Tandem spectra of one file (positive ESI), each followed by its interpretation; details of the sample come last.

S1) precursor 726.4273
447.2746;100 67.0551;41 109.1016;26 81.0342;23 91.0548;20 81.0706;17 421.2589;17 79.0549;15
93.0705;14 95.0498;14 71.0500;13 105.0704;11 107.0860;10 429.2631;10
Fragments with one fitting formula: 109.1016 C8H13+, 107.0860 C8H11+, 105.0704 C8H9+, 95.0498 C6H7O+, 93.0705 C7H9+, 91.0548 C7H7+. Commonly read as 91.0548 (benzyl or tropylium), though other structures fit. No formula scored well. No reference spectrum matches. CE 27.5.

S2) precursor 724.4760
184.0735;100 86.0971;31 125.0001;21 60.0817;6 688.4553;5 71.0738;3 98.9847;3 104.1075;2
Tentative formulas, best first: C36H71NO11P+, score 0.51; C41H67NNaO8+, score 0.20; C38H71KNO9+, score 0.10. Under C36H71NO11P+: fragments: 688.4553 C36H67NO9P+, 184.0735 C5H15NO4P+, 125.0001 C2H6O4P+, 86.0971 C5H12N+, 60.0817 C3H10N+. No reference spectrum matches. CE 27.5.

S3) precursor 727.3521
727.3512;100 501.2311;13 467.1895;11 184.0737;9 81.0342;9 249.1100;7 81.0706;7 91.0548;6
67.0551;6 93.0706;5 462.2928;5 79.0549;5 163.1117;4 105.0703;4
Fragments with one fitting formula: 163.1117 C11H15O+, 105.0703 C8H9+, 93.0706 C7H9+, 91.0548 C7H7+. Commonly read as 91.0548 (benzyl or tropylium), though other structures fit. No formula scored well. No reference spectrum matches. CE 27.5.

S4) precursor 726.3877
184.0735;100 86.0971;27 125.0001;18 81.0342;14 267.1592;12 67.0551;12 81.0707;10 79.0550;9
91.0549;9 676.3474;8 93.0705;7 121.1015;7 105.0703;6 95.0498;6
Fragments with one fitting formula: 121.1015 C9H13+, 105.0703 C8H9+, 95.0498 C6H7O+, 93.0705 C7H9+, 91.0549 C7H7+. No formula scored well. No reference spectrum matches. CE 27.5.

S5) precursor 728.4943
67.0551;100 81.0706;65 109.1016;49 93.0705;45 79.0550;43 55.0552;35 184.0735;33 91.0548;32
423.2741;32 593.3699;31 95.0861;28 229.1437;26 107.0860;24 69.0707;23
Fragments with one fitting formula: 109.1016 C8H13+, 107.0860 C8H11+, 95.0861 C7H11+, 93.0705 C7H9+, 91.0548 C7H7+. Commonly read as 91.0548 (benzyl or tropylium), though other structures fit. No formula scored well. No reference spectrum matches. CE 27.5.

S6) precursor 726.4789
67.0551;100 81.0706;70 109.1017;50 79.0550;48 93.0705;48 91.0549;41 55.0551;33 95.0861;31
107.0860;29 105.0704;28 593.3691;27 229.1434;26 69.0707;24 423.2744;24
Fragments with one fitting formula: 109.1017 C8H13+, 107.0860 C8H11+, 105.0704 C8H9+, 95.0861 C7H11+, 93.0705 C7H9+, 91.0549 C7H7+. Commonly read as 91.0549 (benzyl or tropylium), though other structures fit. No formula scored well. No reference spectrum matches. CE 27.5.

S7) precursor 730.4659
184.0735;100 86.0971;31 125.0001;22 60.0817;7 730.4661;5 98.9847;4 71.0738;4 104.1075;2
Likely the lipid PC 30:4;O2 (C38H69NO10P, [M]+). Confidence 0.86. CE 27.5.
Peaks:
  60.0817: C3H10N+
  86.0971: C5H12N+
  98.9847: H4O4P+
  125.0001: C2H6O4P+
  184.0735: C5H15NO4P+
  730.4661: C38H69NO10P+ precursor

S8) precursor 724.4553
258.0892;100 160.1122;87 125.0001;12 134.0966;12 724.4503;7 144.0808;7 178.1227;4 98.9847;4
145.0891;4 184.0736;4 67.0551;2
Tentative formulas, best first: C39H67NO9P+, score 0.53. The first would be C39H66NO9P as [M+H]+. Under C39H67NO9P+: assigned ions: 258.0892 C11H17NO4P+, 178.1227 C11H16NO+, 160.1122 C11H14N+, 144.0808 C10H10N+, 134.0966 C9H12N+, 125.0001 C2H6O4P+. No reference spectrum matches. CE 27.5.

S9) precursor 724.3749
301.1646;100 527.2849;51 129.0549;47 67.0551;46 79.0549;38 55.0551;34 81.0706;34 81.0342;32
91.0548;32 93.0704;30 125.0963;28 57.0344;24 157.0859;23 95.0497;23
C33H58NO16+; most likely C33H54O16 as [M+NH4]+. No structure assigned. Confidence 0.76. CE 27.5.
Peaks:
  55.0551: C4H7+
  57.0344: C3H5O+
  67.0551: C5H7+
  79.0549: C6H7+
  81.0342: C5H5O+
  81.0706: C6H9+
  91.0548: C7H7+
  93.0704: C7H9+
  95.0497: C6H7O+
  125.0963: C8H13O+
  129.0549: C6H9O3+
  157.0859: C8H13O3+
  301.1646: C15H25O6+
  527.2849: C27H43O10+

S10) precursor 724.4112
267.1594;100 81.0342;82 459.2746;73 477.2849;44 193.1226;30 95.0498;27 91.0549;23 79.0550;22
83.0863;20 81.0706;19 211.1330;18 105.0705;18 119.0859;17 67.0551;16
Fragments with one fitting formula: 119.0859 C9H11+, 105.0705 C8H9+, 95.0498 C6H7O+, 91.0549 C7H7+. Commonly read as 91.0549 (benzyl or tropylium), though other structures fit. Tentative formulas, best first: C38H64NO8P2+, score 0.09. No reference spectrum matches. CE 27.5.

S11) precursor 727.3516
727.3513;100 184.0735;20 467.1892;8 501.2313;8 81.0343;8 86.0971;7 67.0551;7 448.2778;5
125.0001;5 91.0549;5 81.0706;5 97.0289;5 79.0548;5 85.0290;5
Fragments with one fitting formula: 97.0289 C5H5O2+, 91.0549 C7H7+, 86.0971 C5H12N+, 85.0290 C4H5O2+, 79.0548 C6H7+. Commonly read as 91.0549 (benzyl or tropylium), though other structures fit. No formula scored well. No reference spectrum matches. CE 27.5.

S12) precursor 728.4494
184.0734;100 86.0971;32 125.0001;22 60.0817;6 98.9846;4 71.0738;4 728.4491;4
Tentatively the lipid PS 32:4 (C38H66NO10P, [M+H]+). Confidence 0.67. CE 27.5.
Peaks:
  60.0817: C3H10N+
  86.0971: C5H12N+
  125.0001: C2H6O4P+
  184.0734: C5H15NO4P+
  728.4491: C38H67NO10P+ precursor

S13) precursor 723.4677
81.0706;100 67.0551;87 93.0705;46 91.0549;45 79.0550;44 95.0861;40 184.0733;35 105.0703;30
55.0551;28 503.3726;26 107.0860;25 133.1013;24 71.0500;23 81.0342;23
Fragments with one fitting formula: 133.1013 C10H13+, 107.0860 C8H11+, 105.0703 C8H9+, 95.0861 C7H11+, 93.0705 C7H9+, 91.0549 C7H7+. Commonly read as 91.0549 (benzyl or tropylium), though other structures fit. No formula scored well. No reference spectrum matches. CE 27.5.

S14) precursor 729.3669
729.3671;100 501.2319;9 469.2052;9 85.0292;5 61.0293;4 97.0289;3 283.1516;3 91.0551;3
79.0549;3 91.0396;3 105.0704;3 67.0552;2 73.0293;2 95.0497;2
Fragments with one fitting formula: 105.0704 C8H9+, 97.0289 C5H5O2+, 95.0497 C6H7O+, 91.0396 C3H7O3+. No formula scored well. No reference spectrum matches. CE 27.5.

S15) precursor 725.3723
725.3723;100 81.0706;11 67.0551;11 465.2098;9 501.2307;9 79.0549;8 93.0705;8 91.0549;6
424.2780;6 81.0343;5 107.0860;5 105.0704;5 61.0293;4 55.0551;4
Fragments with one fitting formula: 107.0860 C8H11+, 105.0704 C8H9+, 93.0705 C7H9+, 91.0549 C7H7+. Commonly read as 91.0549 (benzyl or tropylium), though other structures fit. No formula scored well. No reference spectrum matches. CE 27.5.

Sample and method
Organism listed for the study: Toxicodendron succedaneum
MS platform: Q Exactive
Title: Reference metabolome of Toxicodendron succedaneum, several tissues, redundant spectra removed
